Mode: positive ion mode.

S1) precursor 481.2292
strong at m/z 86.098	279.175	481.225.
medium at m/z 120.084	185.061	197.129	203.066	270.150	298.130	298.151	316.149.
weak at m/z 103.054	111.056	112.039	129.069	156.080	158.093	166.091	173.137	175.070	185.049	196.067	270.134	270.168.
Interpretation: By mass alone: 112.039 C5H6NO2+, 111.056 C5H7N2O+, 103.054 C8H7+. It comes off at 727 s.

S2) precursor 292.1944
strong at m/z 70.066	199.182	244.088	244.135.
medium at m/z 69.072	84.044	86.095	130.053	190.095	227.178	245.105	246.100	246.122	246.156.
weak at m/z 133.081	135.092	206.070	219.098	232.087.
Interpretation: By mass alone: 86.095 C5H12N+, 84.044 C4H6NO+, 70.066 C4H8N+. Possible markers: 86.095 (leucine or isoleucine immonium), 84.044 (glutamate or glutamine fragment), 70.066 (proline immonium). It comes off at 727 s.

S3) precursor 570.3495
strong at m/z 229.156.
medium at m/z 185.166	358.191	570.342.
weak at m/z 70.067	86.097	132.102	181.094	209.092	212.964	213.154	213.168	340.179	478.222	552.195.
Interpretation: Likely formula C27H47N5O8 ([M+H]+, ion C27H48N5O8+). This scan alone may not settle the call. Estimated probability 0.76. It comes off at 728 s.

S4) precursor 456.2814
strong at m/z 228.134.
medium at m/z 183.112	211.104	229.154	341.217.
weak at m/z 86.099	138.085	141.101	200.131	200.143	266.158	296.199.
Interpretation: Best ion formula, uncertain: C21H38N5O6+. The call may need more than this one scan. Estimated probability 0.61. It comes off at 731 s.

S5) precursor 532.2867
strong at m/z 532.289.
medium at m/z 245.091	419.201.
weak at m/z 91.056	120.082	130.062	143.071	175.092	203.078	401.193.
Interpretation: By mass alone: 143.071 C7H11O3+, 120.082 C8H10N+. It comes off at 731 s.

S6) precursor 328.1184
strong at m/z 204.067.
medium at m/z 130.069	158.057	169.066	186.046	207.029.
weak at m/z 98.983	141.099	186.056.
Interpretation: Formula candidates: C18H18NO5+ (score 0.80, explains 77%). If right, neutral C18H17NO5, [M+H]+. It comes off at 731 s.

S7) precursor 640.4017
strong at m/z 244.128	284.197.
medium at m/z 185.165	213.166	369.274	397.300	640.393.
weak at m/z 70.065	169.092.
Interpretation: Assigned ions: 397.300 C17H41N4O6+, 284.197 C14H26N3O3+, 185.165 C10H21N2O+, 70.065 C4H8N+. Best ion formula, uncertain: C30H54N7O8+. Estimated probability 0.51. It comes off at 733 s.

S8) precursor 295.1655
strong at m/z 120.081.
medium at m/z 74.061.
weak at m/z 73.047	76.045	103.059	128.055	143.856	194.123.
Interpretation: Peaks explained: 120.081 C8H10N+, 74.061 C3H8NO+. Likely formula C15H22N2O4 ([M+H]+, ion C15H23N2O4+). Estimated probability 0.85. It comes off at 733 s.
Possible structures for C15H22N2O4 [M+H]+ (probability): CC(C)C(NC(=O)C(O)C(N)Cc1ccccc1)C(=O)O, p=0.14; CCOC(=O)C(Cc1ccccc1)NC(=O)C(N)COC, p=0.03; not listed, p=0.83

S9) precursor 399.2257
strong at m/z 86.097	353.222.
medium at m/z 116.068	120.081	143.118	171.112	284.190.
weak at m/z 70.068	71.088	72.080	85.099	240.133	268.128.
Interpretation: Precursor loses CH2O2 to 353.222. By mass alone: 120.081 C8H10N+, 86.097 C5H12N+. Possible markers: 120.081 (phenylalanine immonium), 86.097 (leucine or isoleucine immonium). It comes off at 734 s.

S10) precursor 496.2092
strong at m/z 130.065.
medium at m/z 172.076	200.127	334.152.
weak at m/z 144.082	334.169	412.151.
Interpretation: By mass alone: 144.082 C10H10N+, 130.065 C9H8N+. Possible markers: 130.065 (indole methylene). It comes off at 736 s.

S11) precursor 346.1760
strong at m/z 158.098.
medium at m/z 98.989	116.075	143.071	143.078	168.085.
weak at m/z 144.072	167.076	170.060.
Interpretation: Assigned ions: 170.060 C11H8NO+, 158.098 C11H12N+, 143.071 C7H11O3+. Best ion formula, uncertain: C18H24N3O4+. Estimated probability 0.68. It comes off at 738 s.
Possible structures for C18H23N3O4 [M+H]+ (probability): COC(=O)N1C(C2c3[nH]c4ccccc4c3CCN2O)COC1(C)C, p=0.20; not listed, p=0.80

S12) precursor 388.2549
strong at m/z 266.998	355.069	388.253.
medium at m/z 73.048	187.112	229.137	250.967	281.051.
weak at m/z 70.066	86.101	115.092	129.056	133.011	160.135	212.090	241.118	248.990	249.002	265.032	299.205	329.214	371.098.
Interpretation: By mass alone: 160.135 C8H18NO2+, 129.056 C6H9O3+, 70.066 C4H8N+. It comes off at 739 s.

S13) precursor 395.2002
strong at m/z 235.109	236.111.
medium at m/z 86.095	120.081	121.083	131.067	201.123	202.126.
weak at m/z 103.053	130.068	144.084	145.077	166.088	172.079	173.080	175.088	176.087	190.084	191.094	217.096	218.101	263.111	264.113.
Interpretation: Composition C19H28N3O6+; not identified further. What was isolated is the M+1 isotope of that ion. It comes off at 742 s.

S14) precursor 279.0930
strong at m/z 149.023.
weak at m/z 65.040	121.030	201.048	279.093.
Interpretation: Composition C18H16OP+; not identified further. Some main peaks are unassigned, so the spectrum may be mixed. It comes off at 744 s.

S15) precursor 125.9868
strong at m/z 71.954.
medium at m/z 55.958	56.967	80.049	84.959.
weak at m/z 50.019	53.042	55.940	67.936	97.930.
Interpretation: Likely inorganic or metal-containing ion. Estimated probability 0.80. It comes off at 747 s.

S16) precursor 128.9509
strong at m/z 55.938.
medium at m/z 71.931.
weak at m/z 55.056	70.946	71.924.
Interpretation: Likely inorganic or metal-containing ion. Estimated probability 0.80. It comes off at 748 s.

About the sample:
Source given for the study: vinegar
Instrument: Agilent 5977B,  TripleTOF5600
Material: commercial vinegar
Study: Comprehensive Metabolomic Comparison of Five Cereal Vinegars Using Non-Targeted and Chemical Isotope Labeling LC-MS Analysis
